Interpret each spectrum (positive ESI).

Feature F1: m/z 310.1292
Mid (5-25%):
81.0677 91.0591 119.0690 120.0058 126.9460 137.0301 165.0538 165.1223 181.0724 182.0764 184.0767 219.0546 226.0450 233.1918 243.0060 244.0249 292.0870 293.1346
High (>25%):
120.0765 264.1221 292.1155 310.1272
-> No confident match or formula. RT = 1.6 min

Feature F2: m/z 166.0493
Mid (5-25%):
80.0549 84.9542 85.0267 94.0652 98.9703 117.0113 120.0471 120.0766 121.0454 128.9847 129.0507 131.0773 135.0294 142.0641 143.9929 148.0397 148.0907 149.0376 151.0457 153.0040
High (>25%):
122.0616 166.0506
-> Ion formula probably C8H8NO3+. RT = 2.2 min

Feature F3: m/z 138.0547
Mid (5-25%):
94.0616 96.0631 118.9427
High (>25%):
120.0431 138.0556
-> Composition C7H8NO2+; not identified further. RT = 1.4 min

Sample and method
Organism: Homo sapiens
Mass spectrometer: maXis 4G
Preparation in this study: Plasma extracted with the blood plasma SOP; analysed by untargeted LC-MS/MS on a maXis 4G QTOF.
Clinical group: healthy
Material: blood plasma
Study: Nobel twin study blood plasma
Tags: blood, serum, twins, NAFLD, Cirrhosis
